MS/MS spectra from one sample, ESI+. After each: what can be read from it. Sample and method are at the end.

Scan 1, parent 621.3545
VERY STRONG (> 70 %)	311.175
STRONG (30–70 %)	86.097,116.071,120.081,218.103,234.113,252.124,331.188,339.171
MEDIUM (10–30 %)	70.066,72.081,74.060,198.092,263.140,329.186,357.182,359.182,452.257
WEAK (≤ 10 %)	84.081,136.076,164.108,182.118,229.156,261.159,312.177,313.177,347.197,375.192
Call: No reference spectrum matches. Formula: undetermined. Low-mass fragments fit 136.076 C8H10NO+, 120.081 C8H10N+, 116.071 C5H10NO2+, 86.097 C5H12N+, 84.081 C5H10N+, 74.060 C3H8NO+, 72.081 C4H10N+, 70.066 C4H8N+. RT 3.5 min.

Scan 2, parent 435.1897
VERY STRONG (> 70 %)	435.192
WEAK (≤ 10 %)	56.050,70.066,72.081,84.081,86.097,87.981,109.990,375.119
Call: C23H28N2NaO5+; most likely C23H28N2O5 as [M+Na]+. No structure assigned. This ion alone may not settle the call. Estimated probability 0.85. RT 3.4 min.
Peaks:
435.192 = C23H28N2NaO5+ precursor
375.119 = C21H20NaO5+ loss of C2H8N2
86.097 = C5H12N+
84.081 = C5H10N+
72.081 = C4H10N+
70.066 = C4H8N+
56.050 = C3H6N+

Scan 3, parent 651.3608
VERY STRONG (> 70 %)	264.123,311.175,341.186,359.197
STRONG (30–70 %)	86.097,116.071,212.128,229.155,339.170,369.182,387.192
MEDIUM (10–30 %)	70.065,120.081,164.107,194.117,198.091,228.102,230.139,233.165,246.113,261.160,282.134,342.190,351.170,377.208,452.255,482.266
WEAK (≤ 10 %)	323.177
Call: Ion formula probably C32H51N4O10+. Estimated probability 0.64. RT 3.4 min.
Peaks:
482.266 = C29H38O6+•
452.255 = C28H36O5+•
387.192 = C21H27N2O5+
377.208 = C20H29N2O5+
369.182 = C21H25N2O4+
359.197 = C20H27N2O4+
351.170 = C21H23N2O3+
341.186 = C20H25N2O3+
339.170 = C20H23N2O3+
323.177 = C20H23N2O2+
311.175 = C19H23N2O2+
282.134 = C14H20NO5+
264.123 = C14H18NO4+
261.160 = C15H21N2O2+
246.113 = C14H16NO3+
233.165 = C14H21N2O+
230.139 = C11H20NO4+
229.155 = C11H21N2O3+
228.102 = C14H14NO2+
212.128 = C11H18NO3+
198.091 = C13H12NO+
194.117 = C11H16NO2+
164.107 = C10H14NO+
120.081 = C8H10N+
116.071 = C5H10NO2+
86.097 = C5H12N+
70.065 = C4H8N+

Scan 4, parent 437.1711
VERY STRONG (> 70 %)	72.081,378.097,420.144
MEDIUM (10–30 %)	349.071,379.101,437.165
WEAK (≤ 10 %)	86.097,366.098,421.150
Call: Ion formula probably C24H25N2O6+. Estimated probability 0.82. RT 3.4 min.
Peaks:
420.144 = C24H22NO6+ loss of NH3
378.097 = C21H16NO6+ loss of C3H9N
366.098 = C20H16NO6+ loss of C4H9N
349.071 = C20H13O6+ loss of C4H12N2
86.097 = C5H12N+
72.081 = C4H10N+

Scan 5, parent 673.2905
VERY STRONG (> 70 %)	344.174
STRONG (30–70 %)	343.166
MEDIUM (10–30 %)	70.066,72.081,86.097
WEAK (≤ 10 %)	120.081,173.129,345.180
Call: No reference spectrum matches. Tentative formulas, best first: C41H41N2O7+ (90% of fragment height). Low-mass fragments fit 173.129 C8H17N2O2+, 120.081 C8H10N+, 86.097 C5H12N+, 72.081 C4H10N+, 70.066 C4H8N+. RT 3.3 min.

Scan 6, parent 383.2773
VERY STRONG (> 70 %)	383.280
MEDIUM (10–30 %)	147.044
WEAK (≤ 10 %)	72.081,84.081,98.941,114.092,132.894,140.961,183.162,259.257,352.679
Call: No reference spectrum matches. Formula: undetermined. Low-mass fragments fit 114.092 C6H12NO+, 84.081 C5H10N+, 72.081 C4H10N+. RT 3.4 min.

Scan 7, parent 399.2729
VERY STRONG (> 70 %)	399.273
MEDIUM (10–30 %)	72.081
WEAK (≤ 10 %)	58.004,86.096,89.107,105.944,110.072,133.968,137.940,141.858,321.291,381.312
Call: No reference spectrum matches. Formula: undetermined. Low-mass fragments fit 89.107 C4H13N2+, 86.096 C5H12N+, 72.081 C4H10N+. RT 3.4 min.

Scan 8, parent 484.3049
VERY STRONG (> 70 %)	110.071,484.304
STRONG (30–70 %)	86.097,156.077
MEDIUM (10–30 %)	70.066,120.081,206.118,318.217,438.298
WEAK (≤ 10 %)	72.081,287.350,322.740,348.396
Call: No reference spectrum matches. Formula: undetermined. Low-mass fragments fit 120.081 C8H10N+, 110.071 C5H8N3+, 86.097 C5H12N+, 72.081 C4H10N+, 70.066 C4H8N+. RT 3.4 min.

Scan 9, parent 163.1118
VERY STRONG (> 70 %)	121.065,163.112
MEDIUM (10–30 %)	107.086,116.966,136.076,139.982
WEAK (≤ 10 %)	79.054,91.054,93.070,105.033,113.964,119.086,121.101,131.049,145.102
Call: Composition C11H15O+; not identified further. A better scan would help confirm this. Estimated probability 0.97. RT 3.4 min.
Peaks:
163.112 = C11H15O+ precursor
145.102 = C11H13+ loss of H2O
121.101 = C9H13+ loss of C2H2O
121.065 = C8H9O+ loss of C3H6
119.086 = C9H11+ loss of C2H4O
107.086 = C8H11+ loss of C3H4O
105.033 = C7H5O+ loss of C4H10
93.070 = C7H9+ loss of C4H6O
91.054 = C7H7+ loss of C4H8O
79.054 = C6H7+ loss of C5H8O

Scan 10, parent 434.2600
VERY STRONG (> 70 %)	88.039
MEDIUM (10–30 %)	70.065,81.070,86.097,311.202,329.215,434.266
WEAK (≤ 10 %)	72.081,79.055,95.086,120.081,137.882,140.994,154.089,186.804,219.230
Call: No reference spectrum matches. Formula: undetermined. Low-mass fragments fit 120.081 C8H10N+, 95.086 C7H11+, 88.039 C3H6NO2+, 86.097 C5H12N+, 81.070 C6H9+, 79.055 C6H7+, 72.081 C4H10N+, 70.065 C4H8N+. RT 3.3 min.

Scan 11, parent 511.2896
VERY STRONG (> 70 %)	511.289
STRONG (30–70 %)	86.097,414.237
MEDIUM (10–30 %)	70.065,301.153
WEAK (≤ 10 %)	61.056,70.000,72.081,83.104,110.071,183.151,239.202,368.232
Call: Ion formula probably C26H40N4NaO5+. Estimated probability 0.54. RT 3.5 min.
Peaks:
511.289 = C26H40N4NaO5+ precursor
414.237 = C21H33N3NaO4+ loss of C5H7NO
301.153 = C15H22N2NaO3+
239.202 = C15H27O2+
110.071 = C5H8N3+
86.097 = C5H12N+
72.081 = C4H10N+
70.065 = C4H8N+

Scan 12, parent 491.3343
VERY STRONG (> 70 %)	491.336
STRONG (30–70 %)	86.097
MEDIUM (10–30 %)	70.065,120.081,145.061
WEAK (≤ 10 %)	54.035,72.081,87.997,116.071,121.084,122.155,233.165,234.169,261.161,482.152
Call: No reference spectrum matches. Tentative formulas, best first: C25H43N6O4+ (86% of fragment height). Low-mass fragments fit 145.061 C5H9N2O3+, 120.081 C8H10N+, 116.071 C5H10NO2+, 86.097 C5H12N+, 72.081 C4H10N+, 70.065 C4H8N+, 54.035 C3H4N+. RT 3.4 min.

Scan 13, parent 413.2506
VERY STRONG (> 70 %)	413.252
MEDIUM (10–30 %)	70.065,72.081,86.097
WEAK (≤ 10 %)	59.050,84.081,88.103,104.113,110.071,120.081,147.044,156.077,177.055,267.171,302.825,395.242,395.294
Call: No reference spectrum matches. Tentative formulas, best first: C18H33N6O5+ (81% of fragment height). Low-mass fragments fit 156.077 C6H10N3O2+, 120.081 C8H10N+, 110.071 C5H8N3+, 86.097 C5H12N+, 84.081 C5H10N+, 72.081 C4H10N+, 70.065 C4H8N+, 59.050 C3H7O+. RT 3.3 min.

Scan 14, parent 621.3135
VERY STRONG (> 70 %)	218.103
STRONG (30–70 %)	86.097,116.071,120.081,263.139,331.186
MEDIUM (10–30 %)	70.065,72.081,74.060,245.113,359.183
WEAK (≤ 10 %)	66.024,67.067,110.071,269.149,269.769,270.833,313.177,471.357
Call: Ion formula probably C30H45N4O10+. This ion alone may not settle the call. Estimated probability 0.74. RT 3.4 min.
Peaks:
359.183 = C16H27N2O7+
331.186 = C15H27N2O6+
313.177 = C15H25N2O5+
269.149 = C13H21N2O4+
263.139 = C14H19N2O3+
245.113 = C10H17N2O5+
218.103 = C9H16NO5+
120.081 = C8H10N+
116.071 = C5H10NO2+
110.071 = C5H8N3+
86.097 = C5H12N+
74.060 = C3H8NO+
72.081 = C4H10N+
70.065 = C4H8N+

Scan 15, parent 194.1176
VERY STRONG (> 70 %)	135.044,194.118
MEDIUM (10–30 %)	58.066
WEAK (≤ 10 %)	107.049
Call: [M]+ of C11H16NO2; best candidate, uncertain: (4-carboxyphenyl)methyl-trimethylazanium, C[N+](C)(C)Cc1ccc(C(=O)O)cc1. Estimated probability 0.58. RT 3.4 min.
Chance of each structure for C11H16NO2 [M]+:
(4-carboxyphenyl)methyl-trimethylazanium, C[N+](C)(C)Cc1ccc(C(=O)O)cc1 (58%)
(3-carboxyphenyl)methyl-trimethylazanium, C[N+](C)(C)Cc1cccc(C(=O)O)c1 (6%)
none of these (36%)
Peaks:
194.118 = C11H16NO2+ precursor
135.044 = C8H7O2+ loss of C3H9N
107.049 = C7H7O+ loss of C4H9NO
58.066 = C3H8N+

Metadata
Source: Mus musculus
Acquired on: Q Exactive
Method: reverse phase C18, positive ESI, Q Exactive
Extract: methanol-water (1:1)
Data set: ABX 3D Mouse Plates 1-16
Accession: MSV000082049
